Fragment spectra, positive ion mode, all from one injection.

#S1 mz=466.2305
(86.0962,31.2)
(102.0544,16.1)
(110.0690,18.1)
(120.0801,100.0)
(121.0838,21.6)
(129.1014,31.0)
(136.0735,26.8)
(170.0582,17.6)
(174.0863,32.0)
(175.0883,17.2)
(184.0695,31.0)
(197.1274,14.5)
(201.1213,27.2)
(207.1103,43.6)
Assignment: Fragments with one fitting formula: 174.0863 C6H12N3O3+, 120.0801 C8H10N+, 102.0544 C4H8NO2+, 86.0962 C5H12N+. Formula: undetermined. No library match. RT = 3.2 min

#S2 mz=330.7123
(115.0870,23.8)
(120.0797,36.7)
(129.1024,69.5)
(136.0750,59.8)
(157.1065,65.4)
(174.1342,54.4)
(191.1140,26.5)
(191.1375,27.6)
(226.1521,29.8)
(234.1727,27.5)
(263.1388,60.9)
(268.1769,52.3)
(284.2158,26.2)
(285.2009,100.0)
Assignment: Fragments with one fitting formula: 129.1024 C6H13N2O+. Formula: undetermined. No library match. RT = 3.2 min

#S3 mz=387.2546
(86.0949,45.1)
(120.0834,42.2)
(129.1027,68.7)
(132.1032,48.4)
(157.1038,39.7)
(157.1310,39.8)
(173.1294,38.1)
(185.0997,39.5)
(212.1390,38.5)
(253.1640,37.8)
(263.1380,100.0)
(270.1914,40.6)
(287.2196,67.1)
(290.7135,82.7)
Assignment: Formula: undetermined. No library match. RT = 3.3 min

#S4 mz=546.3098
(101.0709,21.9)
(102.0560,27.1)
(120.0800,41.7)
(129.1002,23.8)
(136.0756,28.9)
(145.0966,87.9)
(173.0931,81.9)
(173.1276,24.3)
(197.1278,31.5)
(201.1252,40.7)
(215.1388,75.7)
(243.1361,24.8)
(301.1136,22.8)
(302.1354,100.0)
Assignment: Ion formula probably C24H44N5O9+. RT = 3.4 min.
Peak assignments: 302.1354 C14H22O7+• | 301.1136 C11H17N4O6+ | 243.1361 C14H17N3O+• | 215.1388 C10H19N2O3+ | 201.1252 C12H15N3+• | 197.1278 C10H17N2O2+ | 173.1276 C8H17N2O2+ | 145.0966 C6H13N2O2+ | 136.0756 C8H10NO+ | 120.0800 C8H10N+ | 101.0709 C4H9N2O+

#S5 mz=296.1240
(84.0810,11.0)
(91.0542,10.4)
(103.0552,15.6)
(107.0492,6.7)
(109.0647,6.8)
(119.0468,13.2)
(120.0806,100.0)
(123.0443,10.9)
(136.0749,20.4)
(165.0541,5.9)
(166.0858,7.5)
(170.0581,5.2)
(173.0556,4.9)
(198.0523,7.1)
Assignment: Ion formula probably C13H18N3O5+. RT = 0.5 min.
Ranked candidates for C13H17N3O5 [M+H]+: Asparaginyl-Tyrosine, NC(=O)CC(N)C(=O)NC(Cc1ccc(O)cc1)C(=O)O: 0.24 | other: 0.76
Peak assignments: 173.0556 C6H9N2O4+ | 166.0858 C9H12NO2+ | 165.0541 C9H9O3+ | 136.0749 C8H10NO+ | 123.0443 C7H7O2+ | 120.0806 C8H10N+ | 119.0468 C6H5N3+• | 109.0647 C7H9O+ | 107.0492 C7H7O+ | 91.0542 C7H7+ | 84.0810 C5H10N+

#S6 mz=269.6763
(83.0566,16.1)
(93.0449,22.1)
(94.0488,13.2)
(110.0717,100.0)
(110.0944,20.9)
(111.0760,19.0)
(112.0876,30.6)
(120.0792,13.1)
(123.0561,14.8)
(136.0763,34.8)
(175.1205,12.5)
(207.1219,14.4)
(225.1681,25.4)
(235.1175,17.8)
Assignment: Formula: undetermined. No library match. RT = 2.9 min

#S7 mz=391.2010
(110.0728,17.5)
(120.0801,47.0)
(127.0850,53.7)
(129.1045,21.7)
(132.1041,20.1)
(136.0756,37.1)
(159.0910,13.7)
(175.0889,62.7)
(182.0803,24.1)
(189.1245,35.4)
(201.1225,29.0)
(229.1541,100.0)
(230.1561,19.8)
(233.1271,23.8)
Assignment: Fragments with one fitting formula: 159.0910 C10H11N2+, 136.0756 C8H10NO+, 120.0801 C8H10N+. Formula: undetermined. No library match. RT = 3.0 min

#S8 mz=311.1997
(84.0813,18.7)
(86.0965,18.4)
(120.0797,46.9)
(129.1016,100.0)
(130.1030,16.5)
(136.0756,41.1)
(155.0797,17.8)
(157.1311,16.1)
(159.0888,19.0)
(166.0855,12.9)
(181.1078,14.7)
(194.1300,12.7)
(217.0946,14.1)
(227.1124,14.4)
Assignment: Fragments with one fitting formula: 86.0965 C5H12N+. Formula: undetermined. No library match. RT = 3.2 min

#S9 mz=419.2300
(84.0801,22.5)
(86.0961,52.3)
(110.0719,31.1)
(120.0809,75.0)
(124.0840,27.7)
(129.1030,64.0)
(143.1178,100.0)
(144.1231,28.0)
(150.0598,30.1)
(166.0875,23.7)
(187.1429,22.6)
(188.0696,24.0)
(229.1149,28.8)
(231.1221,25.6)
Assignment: Fragments with one fitting formula: 143.1178 C7H15N2O+, 120.0809 C8H10N+, 86.0961 C5H12N+, 84.0801 C5H10N+. Formula: undetermined. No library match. RT = 3.2 min

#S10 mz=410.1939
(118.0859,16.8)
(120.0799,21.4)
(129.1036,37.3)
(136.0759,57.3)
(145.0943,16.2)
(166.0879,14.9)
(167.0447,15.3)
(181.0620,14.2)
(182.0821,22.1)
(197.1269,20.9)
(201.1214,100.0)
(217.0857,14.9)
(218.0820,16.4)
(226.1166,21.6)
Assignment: Fragments with one fitting formula: 136.0759 C8H10NO+, 120.0799 C8H10N+, 118.0859 C5H12NO2+. Formula: undetermined. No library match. RT = 3.0 min

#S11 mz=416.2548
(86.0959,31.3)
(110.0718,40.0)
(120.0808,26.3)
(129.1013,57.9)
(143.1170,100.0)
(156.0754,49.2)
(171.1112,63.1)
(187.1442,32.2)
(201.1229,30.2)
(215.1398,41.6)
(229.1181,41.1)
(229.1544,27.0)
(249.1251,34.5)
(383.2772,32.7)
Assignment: Fragments with one fitting formula: 120.0808 C8H10N+, 86.0959 C5H12N+. Formula: undetermined. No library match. RT = 3.3 min

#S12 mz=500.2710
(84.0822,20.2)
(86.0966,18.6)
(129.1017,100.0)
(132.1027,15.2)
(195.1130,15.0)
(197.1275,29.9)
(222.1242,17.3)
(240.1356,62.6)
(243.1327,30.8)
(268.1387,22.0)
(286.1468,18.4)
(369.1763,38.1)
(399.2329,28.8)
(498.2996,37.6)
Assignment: Ion formula probably C22H38N5O8+. RT = 2.9 min.
Peak assignments: 369.1763 C16H25N4O6+ | 243.1327 C11H19N2O4+ | 222.1242 C13H18O3+• | 197.1275 C10H17N2O2+ | 195.1130 C10H15N2O2+ | 129.1017 C6H13N2O+ | 86.0966 C5H12N+

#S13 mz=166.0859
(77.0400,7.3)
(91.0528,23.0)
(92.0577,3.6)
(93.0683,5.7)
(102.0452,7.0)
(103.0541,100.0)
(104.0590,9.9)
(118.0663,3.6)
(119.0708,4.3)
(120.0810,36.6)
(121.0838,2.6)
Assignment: Tentatively Phenylalanine, NC(Cc1ccccc1)C(=O)O or a related isomer (C9H11NO2, [M+H]+). This scan alone may not settle the call. RT = 0.4 min.
Ranked candidates for C9H11NO2 [M+H]+: Phenylalanine, NC(Cc1ccccc1)C(=O)O: 0.29 | other: 0.71
Peak assignments: 120.0810 C8H10N+ loss of CH2O2 | 103.0541 C8H7+ loss of CH5NO2

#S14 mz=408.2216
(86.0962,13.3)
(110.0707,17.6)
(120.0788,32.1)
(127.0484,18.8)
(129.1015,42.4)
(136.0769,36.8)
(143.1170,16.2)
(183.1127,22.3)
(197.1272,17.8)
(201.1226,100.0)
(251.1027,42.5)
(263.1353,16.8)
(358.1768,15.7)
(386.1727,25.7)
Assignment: Fragments with one fitting formula: 129.1015 C6H13N2O+, 110.0707 C5H8N3+, 86.0962 C5H12N+. Formula: undetermined. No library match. RT = 3.2 min

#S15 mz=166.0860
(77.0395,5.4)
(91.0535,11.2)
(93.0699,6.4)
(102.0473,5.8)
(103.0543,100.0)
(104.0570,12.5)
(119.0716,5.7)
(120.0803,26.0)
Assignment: Tentatively Phenylalanine, NC(Cc1ccccc1)C(=O)O (C9H11NO2, [M+H]+). RT = 0.3 min.
Ranked candidates for C9H11NO2 [M+H]+: Phenylalanine, NC(Cc1ccccc1)C(=O)O: 0.68 | other: 0.32
Peak assignments: 120.0803 C8H10N+ loss of CH2O2 | 103.0543 C8H7+ loss of CH5NO2 | 93.0699 C7H9+ loss of C2H3NO2 | 91.0535 C7H7+ loss of C2H5NO2

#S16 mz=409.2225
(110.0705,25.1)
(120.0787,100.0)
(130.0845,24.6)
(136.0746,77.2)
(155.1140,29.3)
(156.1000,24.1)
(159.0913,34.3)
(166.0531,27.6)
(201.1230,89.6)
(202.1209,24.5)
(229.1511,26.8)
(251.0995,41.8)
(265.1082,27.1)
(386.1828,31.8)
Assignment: Fragments with one fitting formula: 159.0913 C10H11N2+, 110.0705 C5H8N3+. Formula: undetermined. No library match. RT = 3.1 min

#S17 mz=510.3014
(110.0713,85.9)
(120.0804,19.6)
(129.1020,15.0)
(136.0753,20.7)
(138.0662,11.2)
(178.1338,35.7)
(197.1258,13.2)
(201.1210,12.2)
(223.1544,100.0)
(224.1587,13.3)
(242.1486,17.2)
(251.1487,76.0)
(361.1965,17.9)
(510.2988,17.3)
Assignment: C23H40N7O6+; most likely C23H39N7O6 as [M+H]+. No structure assigned. RT = 3.2 min.
Peak assignments: 510.2988 precursor | 361.1965 C17H25N6O3+ | 242.1486 C11H20N3O3+ | 223.1544 C11H19N4O+ | 197.1258 C8H15N5O+• | 178.1338 C10H16N3+ | 138.0662 C6H8N3O+ | 136.0753 C8H10NO+ | 129.1020 C6H13N2O+ | 120.0804 C8H10N+ | 110.0713 C5H8N3+

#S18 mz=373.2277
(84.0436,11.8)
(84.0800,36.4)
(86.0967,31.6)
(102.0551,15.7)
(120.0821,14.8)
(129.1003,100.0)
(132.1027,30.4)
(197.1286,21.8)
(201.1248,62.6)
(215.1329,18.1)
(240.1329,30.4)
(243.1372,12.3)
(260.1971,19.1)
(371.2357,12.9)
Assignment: Fragments with one fitting formula: 102.0551 C4H8NO2+, 86.0967 C5H12N+, 84.0800 C5H10N+, 84.0436 C4H6NO+. Formula: undetermined. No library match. RT = 3.0 min

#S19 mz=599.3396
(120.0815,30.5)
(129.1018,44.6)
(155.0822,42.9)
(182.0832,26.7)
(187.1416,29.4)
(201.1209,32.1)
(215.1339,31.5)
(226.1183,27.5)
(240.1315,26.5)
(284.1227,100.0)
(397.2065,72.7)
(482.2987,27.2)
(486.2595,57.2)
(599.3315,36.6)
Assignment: C27H47N6O9+; most likely C27H46N6O9 as [M+H]+. No structure assigned. This scan alone may not settle the call. RT = 3.1 min.
Peak assignments: 599.3315 precursor | 486.2595 C26H36N3O6+ | 397.2065 C18H29N4O6+ | 284.1227 C12H18N3O5+ | 226.1183 C10H16N3O3+ | 182.0832 C12H10N2+• | 129.1018 C6H13N2O+

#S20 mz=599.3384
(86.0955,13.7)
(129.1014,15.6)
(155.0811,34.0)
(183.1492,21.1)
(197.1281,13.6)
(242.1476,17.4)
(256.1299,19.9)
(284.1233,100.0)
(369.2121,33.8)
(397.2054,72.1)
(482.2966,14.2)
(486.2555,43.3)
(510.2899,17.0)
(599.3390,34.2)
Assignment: C27H47N6O9+; most likely C27H46N6O9 as [M+H]+. No structure assigned. RT = 3.2 min.
Peak assignments: 599.3390 precursor | 510.2899 C24H40N5O7+ loss of C3H7NO2 | 486.2555 C21H36N5O8+ | 482.2966 C23H40N5O6+ | 284.1233 C12H18N3O5+ | 256.1299 C13H20O5+• | 242.1476 C9H18N6O2+• | 197.1281 C10H17N2O2+ | 183.1492 C10H19N2O+ | 155.0811 C7H11N2O2+ | 129.1014 C6H13N2O+ | 86.0955 C5H12N+

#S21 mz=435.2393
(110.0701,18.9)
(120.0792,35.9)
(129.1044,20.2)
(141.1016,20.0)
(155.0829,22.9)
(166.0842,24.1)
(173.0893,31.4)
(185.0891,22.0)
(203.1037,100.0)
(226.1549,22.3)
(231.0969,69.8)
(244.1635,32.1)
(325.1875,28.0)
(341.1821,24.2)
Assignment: Fragments with one fitting formula: 141.1016 C7H13N2O+. Formula: undetermined. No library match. RT = 2.9 min

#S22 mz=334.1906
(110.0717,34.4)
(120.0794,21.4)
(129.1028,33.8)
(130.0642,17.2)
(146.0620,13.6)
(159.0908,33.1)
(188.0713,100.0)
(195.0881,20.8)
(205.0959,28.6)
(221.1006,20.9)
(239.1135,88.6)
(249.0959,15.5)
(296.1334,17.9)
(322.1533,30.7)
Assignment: Fragments with one fitting formula: 159.0908 C10H11N2+, 130.0642 C9H8N+. Formula: undetermined. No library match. RT = 3.1 min

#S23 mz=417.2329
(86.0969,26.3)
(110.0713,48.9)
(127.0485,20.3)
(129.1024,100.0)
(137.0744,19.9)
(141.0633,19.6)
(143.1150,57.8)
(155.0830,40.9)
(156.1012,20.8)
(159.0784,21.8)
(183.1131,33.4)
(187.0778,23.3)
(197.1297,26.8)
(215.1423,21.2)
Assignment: Fragments with one fitting formula: 156.1012 C8H14NO2+, 129.1024 C6H13N2O+, 110.0713 C5H8N3+. Formula: undetermined. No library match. RT = 3.1 min

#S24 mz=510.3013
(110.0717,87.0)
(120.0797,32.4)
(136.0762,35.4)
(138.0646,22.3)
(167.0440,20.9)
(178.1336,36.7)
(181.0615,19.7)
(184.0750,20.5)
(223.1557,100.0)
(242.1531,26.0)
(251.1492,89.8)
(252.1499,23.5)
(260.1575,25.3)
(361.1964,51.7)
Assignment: Ion formula probably C23H40N7O6+. This scan alone may not settle the call. RT = 2.9 min.
Peak assignments: 361.1964 C17H25N6O3+ | 251.1492 C12H19N4O2+ | 242.1531 C16H20NO+ | 223.1557 C13H21NO2+• | 184.0750 C12H10NO+ | 178.1336 C10H16N3+ | 167.0440 C7H7N2O3+ | 136.0762 C8H10NO+ | 120.0797 C8H10N+ | 110.0717 C5H8N3+

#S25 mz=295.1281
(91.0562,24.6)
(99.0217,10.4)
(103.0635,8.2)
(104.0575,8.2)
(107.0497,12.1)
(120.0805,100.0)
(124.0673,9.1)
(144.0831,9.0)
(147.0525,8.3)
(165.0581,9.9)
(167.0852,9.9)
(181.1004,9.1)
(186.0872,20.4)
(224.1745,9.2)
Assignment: C14H19N2O5+; most likely C14H18N2O5 as [M+H]+. No structure assigned. Class: Carboxylic acids and derivatives. RT = 2.8 min.
Ranked candidates for C14H18N2O5 [M+H]+: Glutamylphenylalanine, NC(CCC(=O)NC(Cc1ccccc1)C(=O)O)C(=O)O: 0.15 | other: 0.85
Peak assignments: 167.0852 C13H11+ | 120.0805 C8H10N+ | 107.0497 C7H7O+

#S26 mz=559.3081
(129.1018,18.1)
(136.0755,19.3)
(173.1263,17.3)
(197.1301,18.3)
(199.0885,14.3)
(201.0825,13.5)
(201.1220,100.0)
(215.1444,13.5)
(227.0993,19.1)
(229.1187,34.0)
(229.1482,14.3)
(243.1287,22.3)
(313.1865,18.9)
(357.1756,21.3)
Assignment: Ion formula probably C24H43N6O9+. This scan alone may not settle the call. RT = 3.3 min.
Peak assignments: 357.1756 C15H25N4O6+ | 313.1865 C14H25N4O4+ | 243.1287 C6H19N4O6+ | 229.1187 C11H13N6+ | 201.1220 C9H17N2O3+ | 136.0755 C8H10NO+ | 129.1018 C6H13N2O+

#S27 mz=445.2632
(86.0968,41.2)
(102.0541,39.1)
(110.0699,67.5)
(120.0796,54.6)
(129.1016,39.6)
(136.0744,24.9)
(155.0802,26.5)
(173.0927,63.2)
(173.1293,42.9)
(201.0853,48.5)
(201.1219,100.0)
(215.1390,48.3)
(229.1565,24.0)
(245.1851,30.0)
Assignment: C20H37N4O7+; most likely C20H36N4O7 as [M+H]+. No structure assigned. This scan alone may not settle the call. RT = 3.3 min.
Peak assignments: 245.1851 C12H25N2O3+ | 229.1565 C14H19N3+• | 215.1390 C10H19N2O3+ | 201.1219 C9H17N2O3+ | 155.0802 C7H11N2O2+ | 136.0744 C8H10NO+ | 129.1016 C6H13N2O+ | 120.0796 C8H10N+ | 102.0541 C4H8NO2+ | 86.0968 C5H12N+

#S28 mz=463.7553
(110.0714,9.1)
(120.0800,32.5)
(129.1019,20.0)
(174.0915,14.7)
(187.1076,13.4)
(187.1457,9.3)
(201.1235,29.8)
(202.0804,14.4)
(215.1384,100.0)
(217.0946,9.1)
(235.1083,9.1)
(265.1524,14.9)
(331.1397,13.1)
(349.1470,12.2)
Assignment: Fragments with one fitting formula: 129.1019 C6H13N2O+, 120.0800 C8H10N+. Formula: undetermined. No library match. RT = 3.0 min

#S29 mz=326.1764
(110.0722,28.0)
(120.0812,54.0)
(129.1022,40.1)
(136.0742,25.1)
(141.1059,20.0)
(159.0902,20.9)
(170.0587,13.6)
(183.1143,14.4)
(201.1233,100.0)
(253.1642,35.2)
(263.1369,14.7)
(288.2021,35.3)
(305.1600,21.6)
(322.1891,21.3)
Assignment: Formula: undetermined. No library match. RT = 3.3 min

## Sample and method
Organism or sample type: Homo sapiens
MS platform: maXis
Study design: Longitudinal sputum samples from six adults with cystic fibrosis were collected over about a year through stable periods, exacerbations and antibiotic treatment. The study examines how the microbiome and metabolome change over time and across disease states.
Clinical group: cystic fibrosis
Method: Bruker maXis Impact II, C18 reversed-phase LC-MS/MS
Material: sputum
Extract: ethyl acetate and methanol
Project: Longitudinal CF Sputum Samples
